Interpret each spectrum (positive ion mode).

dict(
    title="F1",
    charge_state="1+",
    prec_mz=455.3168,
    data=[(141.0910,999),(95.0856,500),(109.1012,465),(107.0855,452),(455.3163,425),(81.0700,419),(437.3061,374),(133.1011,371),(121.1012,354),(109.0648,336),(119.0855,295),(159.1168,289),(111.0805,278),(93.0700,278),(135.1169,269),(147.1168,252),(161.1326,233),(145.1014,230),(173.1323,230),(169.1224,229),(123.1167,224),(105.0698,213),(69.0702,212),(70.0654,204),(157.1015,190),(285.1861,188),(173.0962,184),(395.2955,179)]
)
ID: Mass differences fit H2O to 437.3061, C2H4O2 to 395.2955. Low-mass fragments fit 173.1323 C13H17+, 169.1224 C10H17O2+, 161.1326 C12H17+, 159.1168 C12H15+, 157.1015 C12H13+, 147.1168 C11H15+, 145.1014 C11H13+, 141.0910 C8H13O2+, 123.1167 C9H15+, 119.0855 C9H11+, 111.0805 C7H11O+, 109.1012 C8H13+, 109.0648 C7H9O+, 107.0855 C8H11+, 105.0698 C8H9+, 95.0856 C7H11+, 93.0700 C7H9+, 81.0700 C6H9+, 70.0654 C4H8N+, 69.0702 C5H9+. Observed at 4.1 min.

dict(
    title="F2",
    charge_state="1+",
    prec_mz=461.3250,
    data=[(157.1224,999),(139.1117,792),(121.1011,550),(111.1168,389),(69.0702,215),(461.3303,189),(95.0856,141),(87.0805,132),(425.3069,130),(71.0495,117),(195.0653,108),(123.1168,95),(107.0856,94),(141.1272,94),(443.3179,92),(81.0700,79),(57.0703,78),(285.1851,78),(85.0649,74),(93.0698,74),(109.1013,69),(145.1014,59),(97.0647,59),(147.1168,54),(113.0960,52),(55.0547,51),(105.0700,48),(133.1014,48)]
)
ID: Best ion formula, uncertain: C28H45O5+. A better scan would help confirm this. Confidence 0.84. Observed at 4.1 min.
Peak formulas, by exact mass: 55.0547: C4H7+ | 57.0703: C4H9+ | 69.0702: C5H9+ | 71.0495: C4H7O+ | 81.0700: C6H9+ | 85.0649: C5H9O+ | 87.0805: C5H11O+ | 93.0698: C7H9+ | 95.0856: C7H11+ | 97.0647: C6H9O+ | 105.0700: C8H9+ | 107.0856: C8H11+ | 109.1013: C8H13+ | 111.1168: C8H15+ | 113.0960: C7H13O+ | 123.1168: C9H15+ | 139.1117: C9H15O+ | 141.1272: C9H17O+ | 145.1014: C11H13+ | 147.1168: C11H15+ | 157.1224: C9H17O2+ | 195.0653: C10H11O4+ | 285.1851: C19H25O2+ | 461.3303: C28H45O5+ (precursor)

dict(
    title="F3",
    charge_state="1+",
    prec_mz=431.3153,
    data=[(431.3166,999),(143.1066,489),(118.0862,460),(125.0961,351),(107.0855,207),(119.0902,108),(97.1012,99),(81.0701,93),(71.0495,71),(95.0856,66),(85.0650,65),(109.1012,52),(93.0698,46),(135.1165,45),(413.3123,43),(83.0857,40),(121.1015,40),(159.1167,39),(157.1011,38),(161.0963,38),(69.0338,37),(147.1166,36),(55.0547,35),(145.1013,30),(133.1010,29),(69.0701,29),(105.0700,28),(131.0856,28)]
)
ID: Best ion formula, uncertain: C27H43O4+. Confidence 0.70. Observed at 4.1 min.
Peak formulas, by exact mass: 55.0547: C4H7+ | 69.0338: C4H5O+ | 69.0701: C5H9+ | 71.0495: C4H7O+ | 81.0701: C6H9+ | 83.0857: C6H11+ | 85.0650: C5H9O+ | 93.0698: C7H9+ | 95.0856: C7H11+ | 97.1012: C7H13+ | 105.0700: C8H9+ | 107.0855: C8H11+ | 109.1012: C8H13+ | 125.0961: C8H13O+ | 131.0856: C10H11+ | 143.1066: C8H15O2+ | 145.1013: C11H13+ | 147.1166: C11H15+ | 157.1011: C12H13+ | 159.1167: C12H15+ | 161.0963: C11H13O+ | 431.3166: C27H43O4+ (precursor)

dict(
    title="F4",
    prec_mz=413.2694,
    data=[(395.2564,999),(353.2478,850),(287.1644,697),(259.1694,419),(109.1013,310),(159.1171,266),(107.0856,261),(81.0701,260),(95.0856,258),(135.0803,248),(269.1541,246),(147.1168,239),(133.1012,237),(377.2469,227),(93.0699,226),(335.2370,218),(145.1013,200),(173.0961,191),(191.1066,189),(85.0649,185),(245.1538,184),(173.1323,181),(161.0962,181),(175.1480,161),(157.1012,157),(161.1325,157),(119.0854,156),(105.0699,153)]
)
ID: Composition C26H37O4+; not identified further. Confidence 0.96. Observed at 4.1 min.
Peak formulas, by exact mass: 81.0701: C6H9+ | 85.0649: C5H9O+ | 93.0699: C7H9+ | 95.0856: C7H11+ | 105.0699: C8H9+ | 107.0856: C8H11+ | 109.1013: C8H13+ | 119.0854: C9H11+ | 135.0803: C9H11O+ | 145.1013: C11H13+ | 147.1168: C11H15+ | 157.1012: C12H13+ | 159.1171: C12H15+ | 161.0962: C11H13O+ | 161.1325: C12H17+ | 173.0961: C12H13O+ | 173.1323: C13H17+ | 175.1480: C13H19+ | 191.1066: C12H15O2+ | 245.1538: C16H21O2+ | 259.1694: C17H23O2+ | 269.1541: C18H21O2+ | 287.1644: C18H23O3+ | 335.2370: C24H31O+ | 353.2478: C24H33O2+ | 377.2469: C26H33O2+

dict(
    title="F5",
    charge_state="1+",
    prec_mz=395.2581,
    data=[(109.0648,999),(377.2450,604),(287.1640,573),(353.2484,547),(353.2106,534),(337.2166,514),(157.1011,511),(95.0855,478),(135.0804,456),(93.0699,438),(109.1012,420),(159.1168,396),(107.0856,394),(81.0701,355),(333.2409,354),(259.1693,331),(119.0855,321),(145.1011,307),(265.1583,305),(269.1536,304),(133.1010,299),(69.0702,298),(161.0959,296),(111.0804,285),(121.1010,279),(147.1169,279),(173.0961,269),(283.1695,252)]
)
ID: Mass differences fit C2H2O to 353.2484, C3H6 to 353.2106. Low-mass fragments fit 159.1168 C12H15+, 157.1011 C12H13+, 147.1169 C11H15+, 145.1011 C11H13+, 135.0804 C9H11O+, 119.0855 C9H11+, 111.0804 C7H11O+, 109.1012 C8H13+, 109.0648 C7H9O+, 107.0856 C8H11+, 95.0855 C7H11+, 93.0699 C7H9+, 81.0701 C6H9+, 69.0702 C5H9+. Observed at 4.1 min.

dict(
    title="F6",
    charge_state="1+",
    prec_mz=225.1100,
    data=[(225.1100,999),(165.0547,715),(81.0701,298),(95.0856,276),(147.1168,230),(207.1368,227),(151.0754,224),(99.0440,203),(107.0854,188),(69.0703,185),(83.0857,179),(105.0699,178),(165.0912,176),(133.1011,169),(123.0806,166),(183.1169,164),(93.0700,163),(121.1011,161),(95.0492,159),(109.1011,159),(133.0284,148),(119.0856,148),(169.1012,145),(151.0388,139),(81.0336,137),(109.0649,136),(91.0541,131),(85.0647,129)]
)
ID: C10H18NaO4+; most likely C10H18O4 as [M+Na]+. No structure assigned. A better scan would help confirm this. Confidence 0.89. Observed at 4.1 min.
Peak formulas, by exact mass: 69.0703: C5H9+ | 81.0336: C5H5O+ | 81.0701: C6H9+ | 83.0857: C6H11+ | 85.0647: C5H9O+ | 91.0541: C7H7+ | 93.0700: C7H9+ | 95.0492: C6H7O+ | 95.0856: C7H11+ | 99.0440: C5H7O2+ | 105.0699: C8H9+ | 107.0854: C8H11+ | 109.0649: C7H9O+ | 109.1011: C8H13+ | 119.0856: C9H11+ | 123.0806: C8H11O+ | 151.0754: C9H11O2+ | 165.0912: C10H13O2+ | 225.1100: C10H18NaO4+ (precursor)

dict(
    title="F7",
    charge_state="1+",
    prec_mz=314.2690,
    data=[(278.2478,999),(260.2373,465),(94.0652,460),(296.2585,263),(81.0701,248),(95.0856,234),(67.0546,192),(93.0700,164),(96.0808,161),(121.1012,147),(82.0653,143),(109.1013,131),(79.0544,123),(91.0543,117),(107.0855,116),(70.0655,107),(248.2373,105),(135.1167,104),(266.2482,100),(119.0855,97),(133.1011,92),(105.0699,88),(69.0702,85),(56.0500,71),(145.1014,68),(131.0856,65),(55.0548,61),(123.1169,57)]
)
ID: Tentatively the lipid SPB 18:2;O3 (C18H35NO3, [M+H]+). Confidence 0.59. Observed at 4.2 min.
Peak formulas, by exact mass: 55.0548: C4H7+ | 56.0500: C3H6N+ | 67.0546: C5H7+ | 69.0702: C5H9+ | 70.0655: C4H8N+ | 79.0544: C6H7+ | 81.0701: C6H9+ | 82.0653: C5H8N+ | 91.0543: C7H7+ | 93.0700: C7H9+ | 94.0652: C6H8N+ | 95.0856: C7H11+ | 96.0808: C6H10N+ | 105.0699: C8H9+ | 107.0855: C8H11+ | 109.1013: C8H13+ | 119.0855: C9H11+ | 123.1169: C9H15+ | 131.0856: C10H11+ | 145.1014: C11H13+ | 248.2373: C17H30N+ | 260.2373: C18H30N+ | 266.2482: C17H32NO+ | 278.2478: C18H32NO+ | 296.2585: C18H34NO2+

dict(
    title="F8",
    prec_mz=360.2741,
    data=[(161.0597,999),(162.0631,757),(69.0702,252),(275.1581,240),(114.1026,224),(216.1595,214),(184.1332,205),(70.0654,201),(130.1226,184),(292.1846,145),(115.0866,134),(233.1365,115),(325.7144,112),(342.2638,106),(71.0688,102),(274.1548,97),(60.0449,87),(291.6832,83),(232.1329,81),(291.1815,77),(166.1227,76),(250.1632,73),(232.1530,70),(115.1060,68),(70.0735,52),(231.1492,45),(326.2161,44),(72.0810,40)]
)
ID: Best ion formula, uncertain: C19H38NO5+. Confidence 0.73. Observed at 4.3 min.
Peak formulas, by exact mass: 60.0449: C2H6NO+ | 69.0702: C5H9+ | 70.0654: C4H8N+ | 130.1226: C7H16NO+ | 161.0597: C10H9O2+ | 166.1227: C10H16NO+ | 184.1332: C10H18NO2+ | 216.1595: C11H22NO3+ | 342.2638: C19H36NO4+

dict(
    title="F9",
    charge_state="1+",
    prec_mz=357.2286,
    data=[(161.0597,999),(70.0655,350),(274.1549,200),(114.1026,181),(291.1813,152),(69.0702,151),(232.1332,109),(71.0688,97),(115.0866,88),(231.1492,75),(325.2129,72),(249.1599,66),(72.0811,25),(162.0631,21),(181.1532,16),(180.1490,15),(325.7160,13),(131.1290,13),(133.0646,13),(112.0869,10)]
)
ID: Tentative formulas, best first: C20H29N4O2+ (score 0.53, explains 84%). The first would be C20H28N4O2 as [M+H]+. If C20H29N4O2+: peaks explained: 291.1813 C15H23N4O2+, 274.1549 C15H20N3O2+, 249.1599 C14H21N2O2+, 232.1332 C14H18NO2+, 231.1492 C14H19N2O+, 161.0597 C10H9O2+, 115.0866 C5H11N2O+, 114.1026 C5H12N3+, 70.0655 C4H8N+, 69.0702 C5H9+. Observed at 4.3 min.

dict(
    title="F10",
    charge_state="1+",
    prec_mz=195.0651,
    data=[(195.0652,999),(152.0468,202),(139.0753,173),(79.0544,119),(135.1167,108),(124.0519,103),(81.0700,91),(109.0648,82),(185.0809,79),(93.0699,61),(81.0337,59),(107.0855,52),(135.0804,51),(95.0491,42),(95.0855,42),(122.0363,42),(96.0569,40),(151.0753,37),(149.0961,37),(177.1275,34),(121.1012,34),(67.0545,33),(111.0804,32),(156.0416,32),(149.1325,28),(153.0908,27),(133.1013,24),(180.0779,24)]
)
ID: [M+H-H2O]+ of C10H12O5; probably 3,4,5-Trimethoxybenzoic acid, COc1cc(C(=O)O)cc(OC)c1OC or a near isomer. Confidence 0.89. Observed at 4.3 min.
Peak formulas, by exact mass: 67.0545: C5H7+ | 79.0544: C6H7+ | 81.0337: C5H5O+ | 81.0700: C6H9+ | 93.0699: C7H9+ | 95.0491: C6H7O+ | 95.0855: C7H11+ | 107.0855: C8H11+ | 109.0648: C7H9O+ | 111.0804: C7H11O+ | 122.0363: C7H6O2+• | 124.0519: C7H8O2+• | 139.0753: C8H11O2+ | 151.0753: C9H11O2+ | 152.0468: C8H8O3+• | 156.0416: C7H8O4+• | 195.0652: C10H11O4+ (precursor)
Possible structures for C10H12O5 [M+H-H2O]+ (probability): 3,4,5-Trimethoxybenzoic acid, COc1cc(C(=O)O)cc(OC)c1OC: 0.46 | not listed: 0.54

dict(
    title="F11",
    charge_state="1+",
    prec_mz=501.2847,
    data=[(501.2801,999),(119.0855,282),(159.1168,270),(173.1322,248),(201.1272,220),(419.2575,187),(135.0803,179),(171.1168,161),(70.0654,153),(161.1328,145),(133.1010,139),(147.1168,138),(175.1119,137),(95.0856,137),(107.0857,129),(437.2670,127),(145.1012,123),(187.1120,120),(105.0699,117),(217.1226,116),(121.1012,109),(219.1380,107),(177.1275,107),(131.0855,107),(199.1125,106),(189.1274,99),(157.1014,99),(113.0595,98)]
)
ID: Low-mass fragments fit 173.1322 C13H17+, 171.1168 C13H15+, 161.1328 C12H17+, 159.1168 C12H15+, 157.1014 C12H13+, 147.1168 C11H15+, 145.1012 C11H13+, 135.0803 C9H11O+, 131.0855 C10H11+, 119.0855 C9H11+, 113.0595 C6H9O2+, 107.0857 C8H11+, 105.0699 C8H9+, 95.0856 C7H11+, 70.0654 C4H8N+. Observed at 4.3 min.

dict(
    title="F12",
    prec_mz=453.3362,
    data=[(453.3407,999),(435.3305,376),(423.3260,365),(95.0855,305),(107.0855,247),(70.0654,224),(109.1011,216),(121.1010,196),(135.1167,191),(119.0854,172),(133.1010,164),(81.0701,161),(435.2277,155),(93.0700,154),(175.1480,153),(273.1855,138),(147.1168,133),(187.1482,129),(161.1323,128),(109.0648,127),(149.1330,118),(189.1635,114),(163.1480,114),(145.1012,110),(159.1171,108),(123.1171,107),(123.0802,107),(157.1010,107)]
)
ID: Mass differences fit CH2O to 423.3260. Low-mass fragments fit 163.1480 C12H19+, 161.1323 C12H17+, 159.1171 C12H15+, 157.1010 C12H13+, 147.1168 C11H15+, 145.1012 C11H13+, 123.1171 C9H15+, 123.0802 C8H11O+, 119.0854 C9H11+, 109.1011 C8H13+, 109.0648 C7H9O+, 107.0855 C8H11+, 95.0855 C7H11+, 93.0700 C7H9+, 81.0701 C6H9+, 70.0654 C4H8N+. Observed at 4.3 min.

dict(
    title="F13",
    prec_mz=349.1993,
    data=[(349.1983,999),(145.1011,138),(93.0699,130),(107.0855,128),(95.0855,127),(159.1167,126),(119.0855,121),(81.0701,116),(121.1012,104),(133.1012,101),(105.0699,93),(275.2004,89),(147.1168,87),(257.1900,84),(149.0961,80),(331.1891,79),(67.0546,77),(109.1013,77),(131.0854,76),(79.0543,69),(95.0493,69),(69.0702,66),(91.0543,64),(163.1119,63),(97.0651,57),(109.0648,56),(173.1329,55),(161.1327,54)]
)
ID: Best ion formula, uncertain: C18H30NaO5+. This ion alone may not settle the call. Confidence 0.90. Observed at 4.3 min.
Peak formulas, by exact mass: 67.0546: C5H7+ | 69.0702: C5H9+ | 79.0543: C6H7+ | 81.0701: C6H9+ | 91.0543: C7H7+ | 93.0699: C7H9+ | 95.0493: C6H7O+ | 95.0855: C7H11+ | 97.0651: C6H9O+ | 105.0699: C8H9+ | 107.0855: C8H11+ | 109.0648: C7H9O+ | 109.1013: C8H13+ | 119.0855: C9H11+ | 131.0854: C10H11+ | 145.1011: C11H13+ | 147.1168: C11H15+ | 149.0961: C10H13O+ | 159.1167: C12H15+ | 161.1327: C12H17+ | 163.1119: C11H15O+ | 173.1329: C13H17+ | 257.1900: C18H25O+ | 275.2004: C18H27O2+ | 331.1891: C18H28NaO4+ | 349.1983: C18H30NaO5+ (precursor)

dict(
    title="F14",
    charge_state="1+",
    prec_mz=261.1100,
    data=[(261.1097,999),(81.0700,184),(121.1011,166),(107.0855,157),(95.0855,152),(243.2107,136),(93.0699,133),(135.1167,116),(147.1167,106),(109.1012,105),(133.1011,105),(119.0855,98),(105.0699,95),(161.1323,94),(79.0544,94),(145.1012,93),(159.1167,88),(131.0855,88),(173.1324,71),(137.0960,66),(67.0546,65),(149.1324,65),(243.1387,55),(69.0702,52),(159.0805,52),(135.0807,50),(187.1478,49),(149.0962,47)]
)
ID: C13H18NaO4+; most likely C13H18O4 as [M+Na]+. No structure assigned. Confidence 0.75. Observed at 4.4 min.
Peak formulas, by exact mass: 67.0546: C5H7+ | 69.0702: C5H9+ | 79.0544: C6H7+ | 81.0700: C6H9+ | 93.0699: C7H9+ | 95.0855: C7H11+ | 105.0699: C8H9+ | 107.0855: C8H11+ | 109.1012: C8H13+ | 119.0855: C9H11+ | 131.0855: C10H11+ | 135.0807: C9H11O+ | 137.0960: C9H13O+ | 145.1012: C11H13+ | 147.1167: C11H15+ | 149.0962: C10H13O+ | 149.1324: C11H17+ | 159.0805: C11H11O+ | 159.1167: C12H15+ | 261.1097: C13H18NaO4+ (precursor)

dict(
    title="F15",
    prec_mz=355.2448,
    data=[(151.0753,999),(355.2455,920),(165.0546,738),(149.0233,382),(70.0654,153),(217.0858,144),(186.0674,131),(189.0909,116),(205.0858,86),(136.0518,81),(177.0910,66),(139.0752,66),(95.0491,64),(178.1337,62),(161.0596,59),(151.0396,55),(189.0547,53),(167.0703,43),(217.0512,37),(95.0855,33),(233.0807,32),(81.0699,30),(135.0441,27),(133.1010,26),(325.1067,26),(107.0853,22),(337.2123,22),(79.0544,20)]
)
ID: Low-mass fragments fit 151.0753 C9H11O2+, 95.0491 C6H7O+, 70.0654 C4H8N+. Observed at 4.4 min.

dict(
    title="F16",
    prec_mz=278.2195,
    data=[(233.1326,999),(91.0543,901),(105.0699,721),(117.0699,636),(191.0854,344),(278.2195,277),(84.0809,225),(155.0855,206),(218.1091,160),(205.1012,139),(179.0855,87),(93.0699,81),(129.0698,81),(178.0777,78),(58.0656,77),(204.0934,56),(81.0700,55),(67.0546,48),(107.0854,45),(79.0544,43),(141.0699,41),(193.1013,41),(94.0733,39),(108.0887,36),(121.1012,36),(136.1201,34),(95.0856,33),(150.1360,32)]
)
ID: Low-mass fragments fit 84.0809 C5H10N+, 81.0700 C6H9+. Observed at 4.4 min.

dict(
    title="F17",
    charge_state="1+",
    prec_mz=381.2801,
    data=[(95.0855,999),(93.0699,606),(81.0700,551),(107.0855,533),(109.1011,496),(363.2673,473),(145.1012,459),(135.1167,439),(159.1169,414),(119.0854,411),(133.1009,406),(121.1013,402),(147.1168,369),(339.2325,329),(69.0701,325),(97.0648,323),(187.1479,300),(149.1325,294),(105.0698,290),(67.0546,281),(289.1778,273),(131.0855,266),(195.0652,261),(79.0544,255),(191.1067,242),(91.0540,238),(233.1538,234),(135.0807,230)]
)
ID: Best ion formula, uncertain: C26H37O2+. This ion alone may not settle the call. Confidence 0.67. Observed at 4.5 min.
Peak formulas, by exact mass: 67.0546: C5H7+ | 69.0701: C5H9+ | 79.0544: C6H7+ | 81.0700: C6H9+ | 91.0540: C7H7+ | 93.0699: C7H9+ | 95.0855: C7H11+ | 97.0648: C6H9O+ | 105.0698: C8H9+ | 107.0855: C8H11+ | 109.1011: C8H13+ | 119.0854: C9H11+ | 131.0855: C10H11+ | 135.0807: C9H11O+ | 145.1012: C11H13+ | 147.1168: C11H15+ | 149.1325: C11H17+ | 159.1169: C12H15+ | 187.1479: C14H19+ | 191.1067: C12H15O2+ | 233.1538: C15H21O2+ | 339.2325: C23H31O2+ | 363.2673: C26H35O+

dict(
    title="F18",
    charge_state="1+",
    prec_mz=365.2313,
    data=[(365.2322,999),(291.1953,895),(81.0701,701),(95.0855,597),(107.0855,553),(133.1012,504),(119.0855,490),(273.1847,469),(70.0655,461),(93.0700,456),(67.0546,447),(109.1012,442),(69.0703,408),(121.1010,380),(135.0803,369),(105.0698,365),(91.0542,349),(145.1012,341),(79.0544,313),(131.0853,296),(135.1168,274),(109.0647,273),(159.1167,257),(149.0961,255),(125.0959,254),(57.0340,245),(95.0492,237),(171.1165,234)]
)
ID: Low-mass fragments fit 171.1165 C13H15+, 159.1167 C12H15+, 149.0961 C10H13O+, 145.1012 C11H13+, 135.0803 C9H11O+, 131.0853 C10H11+, 125.0959 C8H13O+, 119.0855 C9H11+, 109.1012 C8H13+, 109.0647 C7H9O+, 107.0855 C8H11+, 105.0698 C8H9+, 95.0855 C7H11+, 95.0492 C6H7O+, 93.0700 C7H9+, 91.0542 C7H7+, 81.0701 C6H9+, 79.0544 C6H7+, 70.0655 C4H8N+, 69.0703 C5H9+, 67.0546 C5H7+, 57.0340 C3H5O+. Observed at 4.5 min.

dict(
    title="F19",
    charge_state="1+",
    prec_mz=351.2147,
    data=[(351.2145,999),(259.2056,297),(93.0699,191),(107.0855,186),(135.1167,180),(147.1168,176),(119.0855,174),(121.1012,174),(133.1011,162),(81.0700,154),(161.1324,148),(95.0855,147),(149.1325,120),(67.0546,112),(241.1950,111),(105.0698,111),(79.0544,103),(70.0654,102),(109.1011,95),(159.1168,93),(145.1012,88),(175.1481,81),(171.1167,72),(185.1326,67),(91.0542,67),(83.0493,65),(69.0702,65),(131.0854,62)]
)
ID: Low-mass fragments fit 171.1167 C13H15+, 161.1324 C12H17+, 159.1168 C12H15+, 149.1325 C11H17+, 147.1168 C11H15+, 145.1012 C11H13+, 131.0854 C10H11+, 119.0855 C9H11+, 109.1011 C8H13+, 107.0855 C8H11+, 105.0698 C8H9+, 95.0855 C7H11+, 93.0699 C7H9+, 91.0542 C7H7+, 83.0493 C5H7O+, 81.0700 C6H9+, 79.0544 C6H7+, 70.0654 C4H8N+, 69.0702 C5H9+, 67.0546 C5H7+. Observed at 4.6 min.

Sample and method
Source given for the study: environmental samples
Acquired on: Q Exactive
Run details: method: C18 reversed-phase, positive mode, Q Exactive DDA
Project: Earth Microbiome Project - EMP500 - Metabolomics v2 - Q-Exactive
